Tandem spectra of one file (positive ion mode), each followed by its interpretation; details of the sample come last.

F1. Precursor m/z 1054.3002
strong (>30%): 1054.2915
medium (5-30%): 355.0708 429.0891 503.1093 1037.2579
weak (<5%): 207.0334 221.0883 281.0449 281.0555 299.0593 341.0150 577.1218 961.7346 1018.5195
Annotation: Reads as siloxane background ion. It comes off at 602 s.

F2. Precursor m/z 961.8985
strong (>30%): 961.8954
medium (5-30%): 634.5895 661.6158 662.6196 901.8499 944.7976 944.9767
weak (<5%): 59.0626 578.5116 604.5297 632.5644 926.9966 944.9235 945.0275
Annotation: Tentative composition C61H118NO6+. What was isolated is the M+1 isotope of that ion. It comes off at 676 s.

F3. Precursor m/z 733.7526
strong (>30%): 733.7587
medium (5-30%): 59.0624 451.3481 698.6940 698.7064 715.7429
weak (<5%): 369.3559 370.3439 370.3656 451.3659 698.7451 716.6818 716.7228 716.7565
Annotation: Precursor loses H2O to 715.7429. It comes off at 598 s.

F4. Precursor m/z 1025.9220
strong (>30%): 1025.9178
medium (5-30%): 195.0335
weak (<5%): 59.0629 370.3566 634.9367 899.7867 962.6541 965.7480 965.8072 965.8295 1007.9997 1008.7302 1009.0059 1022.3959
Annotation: The ion is C65H121N2O6+. This ion alone may not settle the call. It comes off at 673 s.

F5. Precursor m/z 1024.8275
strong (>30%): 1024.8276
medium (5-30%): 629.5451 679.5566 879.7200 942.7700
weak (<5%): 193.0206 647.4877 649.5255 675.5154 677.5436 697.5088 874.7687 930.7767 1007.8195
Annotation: Tentative composition C67H110NO6+. It comes off at 625 s.
Annotated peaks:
1024.8276: C67H110NO6+ (precursor)
942.7700: C65H100NO3+ (loss of C2H10O3)
930.7767: C64H100NO3+ (loss of C3H10O3)
879.7200: C60H95O4+ (loss of C7H15NO2)
874.7687: C58H100NO4+ (loss of C9H10O2)
697.5088: C46H67NO4+•
679.5566: C44H73NO4+•
677.5436: C44H71NO4+•

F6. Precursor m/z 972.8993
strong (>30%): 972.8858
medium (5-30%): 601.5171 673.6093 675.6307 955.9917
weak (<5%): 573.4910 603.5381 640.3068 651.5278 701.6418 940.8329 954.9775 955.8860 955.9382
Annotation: The ion is C62H118NO6+. Likely class: Glycerolipids. It comes off at 681 s.
Annotated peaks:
701.6418: C46H85O4+
675.6307: C44H83O4+
603.5381: C39H71O4+
601.5171: C39H69O4+
573.4910: C37H65O4+

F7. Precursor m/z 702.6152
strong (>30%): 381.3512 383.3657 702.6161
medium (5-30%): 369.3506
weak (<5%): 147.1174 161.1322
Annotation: [M+NH4]+ of C48H76O2; a weak lead is SE 28:1/20:5, CCC=CCC=CCC=CCC=CCC=CCCCC(=O)OC1CCC2(C)C(=CCC3C2CCC2(C)C(C(C)CCC(C)C(C)C)CCC32)C1 or something close to it. Likely class: Steroids and steroid derivatives. It comes off at 636 s.
Structure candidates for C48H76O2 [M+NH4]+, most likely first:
SE 28:1/20:5, CCC=CCC=CCC=CCC=CCC=CCCCC(=O)OC1CCC2(C)C(=CCC3C2CCC2(C)C(C(C)CCC(C)C(C)C)CCC32)C1 (0.55)
something else (0.45)
Annotated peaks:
702.6161: C48H80NO2+ (precursor)
383.3657: C28H47+
381.3512: C28H45+
369.3506: C27H45+

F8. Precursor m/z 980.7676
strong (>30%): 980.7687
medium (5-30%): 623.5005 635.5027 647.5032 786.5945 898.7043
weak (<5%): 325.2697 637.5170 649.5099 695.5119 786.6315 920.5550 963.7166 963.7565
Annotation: Tentative composition C64H102NO6+. Likely class: Glycerolipids. It comes off at 594 s.
Annotated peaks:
980.7687: C64H102NO6+ (precursor)
898.7043: C62H92NO3+ (loss of C2H10O3)
786.6315: C56H82O2+•
647.5032: C43H67O4+
637.5170: C42H69O4+
635.5027: C42H67O4+
623.5005: C41H67O4+

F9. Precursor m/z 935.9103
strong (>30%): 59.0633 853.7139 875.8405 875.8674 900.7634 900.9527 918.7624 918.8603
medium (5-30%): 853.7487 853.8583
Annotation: Tentative composition C59H119N2O5+. This ion alone may not settle the call. It comes off at 715 s.

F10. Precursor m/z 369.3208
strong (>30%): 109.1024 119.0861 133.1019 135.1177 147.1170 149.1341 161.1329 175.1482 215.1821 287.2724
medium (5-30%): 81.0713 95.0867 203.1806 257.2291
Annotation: Fragments with one fitting formula: 161.1329 C12H17+, 147.1170 C11H15+, 135.1177 C10H15+, 133.1019 C10H13+, 119.0861 C9H11+, 109.1024 C8H13+, 95.0867 C7H11+. It comes off at 654 s.

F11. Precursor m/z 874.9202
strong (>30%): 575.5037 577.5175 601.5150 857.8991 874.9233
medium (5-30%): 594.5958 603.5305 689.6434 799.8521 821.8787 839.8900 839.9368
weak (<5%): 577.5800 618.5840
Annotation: Precursor loses NH3 to 857.8991, H2O + NH3 to 839.8900. It comes off at 678 s.

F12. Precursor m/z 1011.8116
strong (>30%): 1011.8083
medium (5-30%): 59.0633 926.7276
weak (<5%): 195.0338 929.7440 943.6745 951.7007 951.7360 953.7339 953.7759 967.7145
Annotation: Tentative composition C65H107N2O6+. This ion alone may not settle the call. It comes off at 610 s.
Annotated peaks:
1011.8083: C65H107N2O6+ (precursor)
953.7759: C62H101N2O5+ (loss of C3H6O)
953.7339: C61H97N2O6+ (loss of C4H10)
951.7360: C62H97NO6+•
929.7440: C64H97O4+ (loss of CH10N2O2)
926.7276: C60H96NO6+ (loss of C5H11N)

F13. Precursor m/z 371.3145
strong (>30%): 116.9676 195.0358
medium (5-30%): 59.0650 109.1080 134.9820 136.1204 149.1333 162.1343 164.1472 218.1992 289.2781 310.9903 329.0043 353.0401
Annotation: Fragments with one fitting formula: 149.1333 C11H17+. It comes off at 674 s.

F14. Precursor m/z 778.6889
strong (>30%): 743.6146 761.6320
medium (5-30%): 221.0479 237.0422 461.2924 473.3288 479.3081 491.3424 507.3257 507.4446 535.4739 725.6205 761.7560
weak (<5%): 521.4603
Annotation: The ion is C48H92NO6+. A better scan would help confirm this. Much of the strong signal is not assigned to this ion. It comes off at 594 s.

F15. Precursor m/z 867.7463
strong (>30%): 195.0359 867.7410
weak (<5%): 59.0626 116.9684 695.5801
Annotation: Tentative composition C54H100NaO6+. This ion alone may not settle the call. It comes off at 637 s.

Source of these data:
Source: Mus musculus
Sample metadata: genotype: db/db diabetic; material: Plasma; health: diabetic; method: positive ion mode
Data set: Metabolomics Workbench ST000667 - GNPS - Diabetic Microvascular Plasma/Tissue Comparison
